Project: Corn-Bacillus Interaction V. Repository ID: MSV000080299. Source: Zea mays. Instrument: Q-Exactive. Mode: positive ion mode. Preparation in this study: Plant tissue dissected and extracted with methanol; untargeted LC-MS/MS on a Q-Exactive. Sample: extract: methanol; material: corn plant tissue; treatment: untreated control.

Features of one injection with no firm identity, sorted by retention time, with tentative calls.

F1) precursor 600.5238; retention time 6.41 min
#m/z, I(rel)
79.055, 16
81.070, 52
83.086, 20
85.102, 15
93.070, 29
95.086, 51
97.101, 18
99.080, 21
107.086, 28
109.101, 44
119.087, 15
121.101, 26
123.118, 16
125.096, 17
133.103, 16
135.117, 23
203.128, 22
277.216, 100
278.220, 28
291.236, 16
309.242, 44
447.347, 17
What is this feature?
C35H70NO6+; most likely C35H66O6 as [M+NH4]+. No structure assigned. Confidence 0.88.
Peak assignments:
- 79.055 C6H7+
- 81.070 C6H9+
- 83.086 C6H11+
- 85.102 C6H13+
- 93.070 C7H9+
- 95.086 C7H11+
- 97.101 C7H13+
- 99.080 C6H11O+
- 107.086 C8H11+
- 109.101 C8H13+
- 121.101 C9H13+
- 125.096 C8H13O+
- 135.117 C10H15+
- 203.128 C10H19O4+
- 277.216 C18H29O2+
- 309.242 C19H33O3+

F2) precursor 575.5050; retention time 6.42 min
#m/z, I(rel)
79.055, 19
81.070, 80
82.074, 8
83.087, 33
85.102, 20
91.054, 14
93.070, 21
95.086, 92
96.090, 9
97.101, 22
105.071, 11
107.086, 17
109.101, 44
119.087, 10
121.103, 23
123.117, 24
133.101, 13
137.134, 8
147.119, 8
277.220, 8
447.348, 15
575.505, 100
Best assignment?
By mass alone: 133.101 C10H13+, 123.117 C9H15+, 109.101 C8H13+, 107.086 C8H11+, 97.101 C7H13+, 95.086 C7H11+, 93.070 C7H9+, 91.054 C7H7+, 81.070 C6H9+, 79.055 C6H7+.

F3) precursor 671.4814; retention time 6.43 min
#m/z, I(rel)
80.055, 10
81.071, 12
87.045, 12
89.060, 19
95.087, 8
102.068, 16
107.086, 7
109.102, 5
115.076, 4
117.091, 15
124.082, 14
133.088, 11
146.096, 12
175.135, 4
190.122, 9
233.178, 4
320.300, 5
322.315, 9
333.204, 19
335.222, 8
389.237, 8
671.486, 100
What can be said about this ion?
By mass alone: 115.076 C6H11O2+, 109.102 C8H13+, 107.086 C8H11+, 95.087 C7H11+, 89.060 C4H9O2+, 87.045 C4H7O2+, 81.071 C6H9+.

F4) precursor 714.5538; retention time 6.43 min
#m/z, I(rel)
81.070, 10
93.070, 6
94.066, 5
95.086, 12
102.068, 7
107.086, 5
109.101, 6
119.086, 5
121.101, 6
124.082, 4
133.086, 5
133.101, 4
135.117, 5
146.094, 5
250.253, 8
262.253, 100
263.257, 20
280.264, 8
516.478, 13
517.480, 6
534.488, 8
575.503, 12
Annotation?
Tentatively the lipid HexCer 34:2;O3 (C40H75NO9, [M+H]+). Confidence 0.57.
Peak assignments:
- 81.070 C6H9+
- 93.070 C7H9+
- 94.066 C6H8N+
- 95.086 C7H11+
- 107.086 C8H11+
- 109.101 C8H13+
- 119.086 C9H11+
- 121.101 C9H13+
- 133.101 C10H13+
- 135.117 C10H15+
- 250.253 C17H32N+
- 262.253 C18H32N+
- 280.264 C18H34NO+
- 516.478 C34H62NO2+ (C6H14O7 lost)
- 534.488 C34H64NO3+ (C6H12O6 lost)
- 575.503 C37H67O4+ (C3H9NO5 lost)

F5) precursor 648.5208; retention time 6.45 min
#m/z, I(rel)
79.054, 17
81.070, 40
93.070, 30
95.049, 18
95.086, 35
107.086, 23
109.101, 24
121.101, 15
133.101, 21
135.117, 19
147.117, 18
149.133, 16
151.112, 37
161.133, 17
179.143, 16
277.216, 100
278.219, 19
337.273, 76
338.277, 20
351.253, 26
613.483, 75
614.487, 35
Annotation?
Ion formula probably C39H70NO6+.
Peak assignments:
- 79.054 C6H7+
- 81.070 C6H9+
- 93.070 C7H9+
- 95.049 C6H7O+
- 95.086 C7H11+
- 107.086 C8H11+
- 109.101 C8H13+
- 121.101 C9H13+
- 133.101 C10H13+
- 135.117 C10H15+
- 147.117 C11H15+
- 149.133 C11H17+
- 151.112 C10H15O+
- 161.133 C12H17+
- 179.143 C12H19O+
- 277.216 C18H29O2+
- 337.273 C21H37O3+
- 351.253 C21H35O4+
- 613.483 C39H65O5+ (H2O + NH3 lost)

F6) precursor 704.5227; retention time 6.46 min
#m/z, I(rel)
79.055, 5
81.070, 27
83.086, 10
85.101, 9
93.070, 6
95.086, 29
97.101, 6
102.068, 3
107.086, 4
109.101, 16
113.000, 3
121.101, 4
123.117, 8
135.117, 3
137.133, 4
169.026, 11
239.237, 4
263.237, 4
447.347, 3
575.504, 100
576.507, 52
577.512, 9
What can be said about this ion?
[M+NH4]+ of C38H71O8P; a weak lead is CCCCCC=CCC=CCCCCCCCC(=O)OC(COC(=O)CCCCCCCCCCCCCCC)COP(=O)(O)OC or something close to it. Class: Glycerophospholipids. Confidence 0.54.
Candidates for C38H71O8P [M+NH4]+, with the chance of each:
- CCCCCC=CCC=CCCCCCCCC(=O)OC(COC(=O)CCCCCCCCCCCCCCC)COP(=O)(O)OC, p=0.54
- CCCCCC=CCC=CCCCCCCCC(=O)OCC(COP(=O)(O)OC)OC(=O)CCCCCCCCCCCCCCC (in silico), p=0.04
- CCCCCC=CCCCCCCCC(=O)OCC(COP(=O)(O)OC)OC(=O)CCCCCCCC=CCCCCCCCCC, p=0.03
- other, p=0.39
Peak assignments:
- 79.055 C6H7+
- 81.070 C6H9+
- 83.086 C6H11+
- 85.101 C6H13+
- 93.070 C7H9+
- 95.086 C7H11+
- 97.101 C7H13+
- 107.086 C8H11+
- 109.101 C8H13+
- 121.101 C9H13+
- 123.117 C9H15+
- 169.026 C4H10O5P+
- 575.504 C37H67O4+ (CH8NO4P lost)

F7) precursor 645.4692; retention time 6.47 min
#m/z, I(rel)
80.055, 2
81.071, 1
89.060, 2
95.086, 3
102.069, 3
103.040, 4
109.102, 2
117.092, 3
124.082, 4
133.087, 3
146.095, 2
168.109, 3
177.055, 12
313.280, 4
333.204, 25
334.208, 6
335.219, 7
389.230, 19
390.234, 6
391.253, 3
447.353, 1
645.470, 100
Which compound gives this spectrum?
Ion formula probably C37H66NaO7+. This scan alone may not settle the call. Confidence 0.84.
Candidates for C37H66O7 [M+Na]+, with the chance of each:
- Bullatacin, CCCCCCCCCCC(O)C1CCC(C2CCC(C(O)CCCCCCCCCCC(O)CC3=CC(C)OC3=O)O2)O1, p=0.18
- Squamocin, CCCCCCC(O)CCCC(O)C1CCC(C2CCC(C(O)CCCCCCCCCCCCC3=CC(C)OC3=O)O2)O1, p=0.05
- Squamostatin-D, CCCCCCCCCCC(O)C1CCC(C(O)CCC(O)C2CCC(CCCCCCCCCC3=CC(C)OC3=O)O2)O1, p=0.04
- other, p=0.73
Peak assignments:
- 81.071 C6H9+
- 95.086 C7H11+
- 109.102 C8H13+
- 177.055 C10H9O3+
- 333.204 C18H30NaO4+
- 335.219 C18H32NaO4+
- 389.230 C21H34NaO5+
- 645.470 precursor

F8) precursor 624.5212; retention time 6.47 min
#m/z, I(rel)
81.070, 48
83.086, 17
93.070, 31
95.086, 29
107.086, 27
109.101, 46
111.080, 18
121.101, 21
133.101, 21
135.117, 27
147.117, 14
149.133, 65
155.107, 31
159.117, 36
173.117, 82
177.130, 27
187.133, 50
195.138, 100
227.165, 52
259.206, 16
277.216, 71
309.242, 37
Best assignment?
C37H70NO6+; most likely C37H66O6 as [M+NH4]+. No structure assigned. Confidence 0.80.
Peak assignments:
- 81.070 C6H9+
- 83.086 C6H11+
- 93.070 C7H9+
- 95.086 C7H11+
- 107.086 C8H11+
- 109.101 C8H13+
- 111.080 C7H11O+
- 121.101 C9H13+
- 133.101 C10H13+
- 135.117 C10H15+
- 147.117 C11H15+
- 149.133 C11H17+
- 155.107 C9H15O2+
- 159.117 C12H15+
- 173.117 C9H17O3+
- 187.133 C10H19O3+
- 195.138 C12H19O2+
- 227.165 C13H23O3+
- 259.206 C18H27O+
- 277.216 C18H29O2+
- 309.242 C19H33O3+

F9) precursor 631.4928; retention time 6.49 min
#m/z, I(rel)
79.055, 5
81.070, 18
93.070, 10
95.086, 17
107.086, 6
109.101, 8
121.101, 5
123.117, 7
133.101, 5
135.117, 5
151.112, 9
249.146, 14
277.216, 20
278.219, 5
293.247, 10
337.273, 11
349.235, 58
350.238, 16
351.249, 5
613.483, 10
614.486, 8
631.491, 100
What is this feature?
Composition C39H67O6+; not identified further. Class: Glycerolipids. This scan alone may not settle the call. Confidence 0.94.
Peak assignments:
- 79.055 C6H7+
- 81.070 C6H9+
- 93.070 C7H9+
- 95.086 C7H11+
- 107.086 C8H11+
- 109.101 C8H13+
- 121.101 C9H13+
- 123.117 C9H15+
- 133.101 C10H13+
- 135.117 C10H15+
- 151.112 C10H15O+
- 277.216 C18H29O2+
- 293.247 C19H33O2+
- 337.273 C21H37O3+
- 613.483 C39H65O5+ (H2O lost)
- 631.491 precursor

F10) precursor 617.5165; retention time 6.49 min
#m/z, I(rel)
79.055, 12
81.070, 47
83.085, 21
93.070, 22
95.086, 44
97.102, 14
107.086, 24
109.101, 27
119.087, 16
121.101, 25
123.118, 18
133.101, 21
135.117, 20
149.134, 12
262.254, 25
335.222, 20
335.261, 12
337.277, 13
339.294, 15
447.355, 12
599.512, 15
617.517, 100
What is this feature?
Ion formula probably C39H69O5+. Confidence 0.70.
Peak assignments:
- 79.055 C6H7+
- 81.070 C6H9+
- 83.085 C6H11+
- 93.070 C7H9+
- 95.086 C7H11+
- 97.102 C7H13+
- 107.086 C8H11+
- 109.101 C8H13+
- 119.087 C9H11+
- 121.101 C9H13+
- 123.118 C9H15+
- 133.101 C10H13+
- 135.117 C10H15+
- 335.222 C20H31O4+
- 617.517 precursor

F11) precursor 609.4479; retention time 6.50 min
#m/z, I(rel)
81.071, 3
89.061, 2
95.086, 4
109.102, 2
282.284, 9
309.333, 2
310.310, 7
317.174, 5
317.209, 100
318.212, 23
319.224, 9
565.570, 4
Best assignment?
Ion formula probably C37H62NaO5+. Another ion of the same compound would help confirm this. Confidence 0.55.
Peak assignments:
- 317.209 C18H30NaO3+
- 319.224 C18H32NaO3+

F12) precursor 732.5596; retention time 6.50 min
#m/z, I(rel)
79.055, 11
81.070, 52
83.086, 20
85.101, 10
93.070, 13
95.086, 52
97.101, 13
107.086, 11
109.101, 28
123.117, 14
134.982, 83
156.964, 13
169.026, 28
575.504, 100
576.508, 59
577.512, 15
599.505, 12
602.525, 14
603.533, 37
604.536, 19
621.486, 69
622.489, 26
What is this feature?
C40H79NO8P+; most likely C40H78NO8P as [M+H]+. No structure assigned. Confidence 0.76.
Candidates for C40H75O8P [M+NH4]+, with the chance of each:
- CCCCCC=CCC=CCCCCCCCC(=O)OC(COC(=O)CCCCCCCCCCCCCCC)COP(=O)(O)OCCC, p=0.10
- CCCCCC=CCC=CCCCCCCCCCC(=O)OC(COC(=O)CCCCCCCCCCCCCCC)COP(=O)(O)OC, p=0.04
- CCCCCCCCC=CCCCCCCCC(=O)OCC(COP(=O)(O)OC)OC(=O)CCCCCCCC=CCCCCCCCC, p=0.04
- other, p=0.82
Peak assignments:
- 79.055 C6H7+
- 81.070 C6H9+
- 83.086 C6H11+
- 85.101 C6H13+
- 93.070 C7H9+
- 95.086 C7H11+
- 97.101 C7H13+
- 107.086 C8H11+
- 109.101 C8H13+
- 123.117 C9H15+
- 169.026 C4H10O5P+
- 575.504 C37H67O4+ (C3H12NO4P lost)
- 599.505 C39H67O4+ (CH12NO4P lost)
- 602.525 C35H73NO4P+ (C5H6O4 lost)
- 603.533 C39H71O4+ (CH8NO4P lost)
- 621.486 C34H70O7P+ (C6H9NO lost)

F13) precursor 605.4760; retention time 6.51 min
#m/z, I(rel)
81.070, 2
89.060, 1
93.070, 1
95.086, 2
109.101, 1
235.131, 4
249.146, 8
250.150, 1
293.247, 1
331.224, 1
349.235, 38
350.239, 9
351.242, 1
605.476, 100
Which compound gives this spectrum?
C35H66NaO6+; most likely C35H66O6 as [M+Na]+. No structure assigned. Confidence 0.87.
Peak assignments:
- 81.070 C6H9+
- 95.086 C7H11+
- 235.131 C12H20NaO3+
- 249.146 C13H22NaO3+
- 349.235 C19H34NaO4+
- 605.476 precursor

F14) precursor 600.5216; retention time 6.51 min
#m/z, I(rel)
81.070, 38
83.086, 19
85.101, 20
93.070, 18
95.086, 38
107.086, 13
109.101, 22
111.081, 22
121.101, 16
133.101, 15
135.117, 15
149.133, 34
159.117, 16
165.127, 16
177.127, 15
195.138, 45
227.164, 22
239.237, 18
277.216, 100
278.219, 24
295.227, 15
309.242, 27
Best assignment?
Ion formula probably C35H70NO6+. Confidence 0.59.
Peak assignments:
- 81.070 C6H9+
- 83.086 C6H11+
- 85.101 C6H13+
- 93.070 C7H9+
- 95.086 C7H11+
- 107.086 C8H11+
- 109.101 C8H13+
- 111.081 C7H11O+
- 121.101 C9H13+
- 133.101 C10H13+
- 135.117 C10H15+
- 149.133 C11H17+
- 159.117 C12H15+
- 165.127 C11H17O+
- 177.127 C12H17O+
- 195.138 C12H19O2+
- 227.164 C13H23O3+
- 239.237 C16H31O+
- 277.216 C18H29O2+
- 295.227 C18H31O3+
- 309.242 C19H33O3+

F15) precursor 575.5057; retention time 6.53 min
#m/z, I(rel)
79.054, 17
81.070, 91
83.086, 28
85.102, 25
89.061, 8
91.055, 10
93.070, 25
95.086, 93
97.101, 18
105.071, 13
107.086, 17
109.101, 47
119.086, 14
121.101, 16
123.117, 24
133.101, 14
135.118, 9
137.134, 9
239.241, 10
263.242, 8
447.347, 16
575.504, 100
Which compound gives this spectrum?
Ion formula probably C37H67O4+. This spectrum alone may not be enough to confirm it. Confidence 0.59.
Peak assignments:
- 79.054 C6H7+
- 81.070 C6H9+
- 83.086 C6H11+
- 85.102 C6H13+
- 91.055 C7H7+
- 93.070 C7H9+
- 95.086 C7H11+
- 97.101 C7H13+
- 107.086 C8H11+
- 109.101 C8H13+
- 119.086 C9H11+
- 121.101 C9H13+
- 123.117 C9H15+
- 133.101 C10H13+
- 447.347 C28H47O4+ (C9H20 lost)
- 575.504 precursor

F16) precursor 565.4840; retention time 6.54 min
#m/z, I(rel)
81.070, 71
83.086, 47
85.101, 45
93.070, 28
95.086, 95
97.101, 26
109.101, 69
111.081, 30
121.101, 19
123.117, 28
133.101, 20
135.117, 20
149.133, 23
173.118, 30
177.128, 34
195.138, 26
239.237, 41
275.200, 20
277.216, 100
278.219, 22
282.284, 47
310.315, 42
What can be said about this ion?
Ranked ion formulas (unconfirmed): C35H65O5+ 0.51. Under C35H65O5+: peaks explained: 277.216 C18H29O2+, 275.200 C18H27O2+, 239.237 C16H31O+, 195.138 C12H19O2+, 177.128 C12H17O+, 173.118 C9H17O3+, 149.133 C11H17+, 135.117 C10H15+, 133.101 C10H13+, 123.117 C9H15+, 121.101 C9H13+, 111.081 C7H11O+, 109.101 C8H13+, 97.101 C7H13+, 95.086 C7H11+, 93.070 C7H9+, 85.101 C6H13+, 83.086 C6H11+, 81.070 C6H9+.

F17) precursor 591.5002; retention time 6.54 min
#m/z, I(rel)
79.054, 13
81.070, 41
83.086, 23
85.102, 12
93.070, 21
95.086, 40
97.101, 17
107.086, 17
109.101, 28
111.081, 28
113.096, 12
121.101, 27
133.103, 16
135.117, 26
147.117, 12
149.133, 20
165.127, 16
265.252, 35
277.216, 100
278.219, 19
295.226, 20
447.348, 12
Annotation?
Ranked ion formulas (unconfirmed): C37H67O5+ 0.67. Under C37H67O5+: peaks explained: 447.348 C28H47O4+, 295.226 C18H31O3+, 277.216 C18H29O2+, 265.252 C18H33O+, 165.127 C11H17O+, 149.133 C11H17+, 147.117 C11H15+, 135.117 C10H15+, 121.101 C9H13+, 113.096 C7H13O+, 111.081 C7H11O+, 109.101 C8H13+, 107.086 C8H11+, 97.101 C7H13+, 95.086 C7H11+, 93.070 C7H9+, 85.102 C6H13+, 83.086 C6H11+, 81.070 C6H9+, 79.054 C6H7+.

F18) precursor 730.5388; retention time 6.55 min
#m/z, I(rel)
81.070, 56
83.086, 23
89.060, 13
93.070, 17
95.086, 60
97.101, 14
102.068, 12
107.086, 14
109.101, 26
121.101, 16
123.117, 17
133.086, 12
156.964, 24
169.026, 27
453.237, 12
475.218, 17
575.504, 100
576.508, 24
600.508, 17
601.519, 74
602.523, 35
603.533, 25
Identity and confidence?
Composition C40H77NO8P+; not identified further. This scan alone may not settle the call. Confidence 0.93.
Peak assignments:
- 81.070 C6H9+
- 83.086 C6H11+
- 93.070 C7H9+
- 95.086 C7H11+
- 97.101 C7H13+
- 107.086 C8H11+
- 109.101 C8H13+
- 121.101 C9H13+
- 123.117 C9H15+
- 169.026 C4H10O5P+
- 575.504 C37H67O4+ (C3H10NO4P lost)
- 600.508 C39H68O4+•
- 601.519 C39H69O4+ (CH8NO4P lost)
- 603.533 C39H71O4+ (CH6NO4P lost)

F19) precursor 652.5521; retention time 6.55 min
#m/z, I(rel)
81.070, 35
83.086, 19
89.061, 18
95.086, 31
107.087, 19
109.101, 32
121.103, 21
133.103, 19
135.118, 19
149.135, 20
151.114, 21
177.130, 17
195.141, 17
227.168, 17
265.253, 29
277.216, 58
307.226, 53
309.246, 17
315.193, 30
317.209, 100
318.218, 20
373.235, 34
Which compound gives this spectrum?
C39H74NO6+; most likely C39H70O6 as [M+NH4]+. No structure assigned.

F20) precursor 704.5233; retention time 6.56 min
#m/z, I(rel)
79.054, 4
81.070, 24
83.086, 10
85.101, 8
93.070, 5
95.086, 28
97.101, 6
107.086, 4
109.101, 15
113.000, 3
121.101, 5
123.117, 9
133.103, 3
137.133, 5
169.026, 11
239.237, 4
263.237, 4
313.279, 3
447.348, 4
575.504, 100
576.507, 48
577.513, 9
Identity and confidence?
[M+NH4]+ of C38H71O8P; a weak lead is CCCCCC=CCC=CCCCCCCCC(=O)OC(COC(=O)CCCCCCCCCCCCCCC)COP(=O)(O)OC or something close to it. Class: Glycerophospholipids. Confidence 0.54.
Candidates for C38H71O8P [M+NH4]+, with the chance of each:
- CCCCCC=CCC=CCCCCCCCC(=O)OC(COC(=O)CCCCCCCCCCCCCCC)COP(=O)(O)OC, p=0.54
- CCCCCC=CCC=CCCCCCCCC(=O)OCC(COP(=O)(O)OC)OC(=O)CCCCCCCCCCCCCCC (in silico), p=0.04
- CCCCCC=CCCCCCCCC(=O)OCC(COP(=O)(O)OC)OC(=O)CCCCCCCC=CCCCCCCCCC, p=0.03
- other, p=0.39
Peak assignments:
- 79.054 C6H7+
- 81.070 C6H9+
- 83.086 C6H11+
- 85.101 C6H13+
- 93.070 C7H9+
- 95.086 C7H11+
- 97.101 C7H13+
- 109.101 C8H13+
- 121.101 C9H13+
- 123.117 C9H15+
- 137.133 C10H17+
- 169.026 C4H10O5P+
- 239.237 C16H31O+
- 263.237 C18H31O+
- 575.504 C37H67O4+ (CH8NO4P lost)

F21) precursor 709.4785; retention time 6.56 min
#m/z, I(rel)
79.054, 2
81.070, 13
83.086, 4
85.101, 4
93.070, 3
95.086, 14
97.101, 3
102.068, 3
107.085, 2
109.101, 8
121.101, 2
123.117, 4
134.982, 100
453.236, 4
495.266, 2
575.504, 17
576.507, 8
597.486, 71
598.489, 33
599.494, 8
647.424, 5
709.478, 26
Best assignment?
[M+Na]+ of C38H71O8P; a weak lead is CCCCCC=CCC=CCCCCCCCCCC(=O)OC(COC(=O)CCCCCCCCCCCCC)COP(=O)(O)OC or something close to it. Class: Glycerophospholipids. Confidence 0.52.
Candidates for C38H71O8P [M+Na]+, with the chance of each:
- CCCCCC=CCC=CCCCCCCCC(=O)OC(COC(=O)CCCCCCCCCCCCCCC)COP(=O)(O)OC, p=0.21
- CCCC=CCC=CCCCCCCCC(=O)OC(COC(=O)CCCCCCCCCCCCCCCCC)COP(=O)(O)OC, p=0.04
- CCCCCC=CCC=CCCCCCCCCCC(=O)OC(COC(=O)CCCCCCCCCCCCC)COP(=O)(O)OC, p=0.03
- CCCCCCC=CCC=CCCCCCCCC(=O)OC(COC(=O)CCCCCCCCCCCCCC)COP(=O)(O)OC, p=0.03
- other, p=0.69
Peak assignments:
- 81.070 C6H9+
- 83.086 C6H11+
- 95.086 C7H11+
- 109.101 C8H13+
- 134.982 CH5NaO4P+
- 453.236 C22H39NaO6P+
- 709.478 precursor

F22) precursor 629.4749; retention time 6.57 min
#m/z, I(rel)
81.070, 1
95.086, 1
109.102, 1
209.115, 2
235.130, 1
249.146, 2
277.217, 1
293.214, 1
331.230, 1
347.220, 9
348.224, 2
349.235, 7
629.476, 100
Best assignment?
Ion formula probably C37H66NaO6+. Confidence 0.65.
Peak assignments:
- 81.070 C6H9+
- 95.086 C7H11+
- 209.115 C10H18NaO3+
- 235.130 C12H20NaO3+
- 249.146 C13H22NaO3+
- 277.217 C18H29O2+
- 347.220 C19H32NaO4+
- 349.235 C19H34NaO4+
- 629.476 precursor
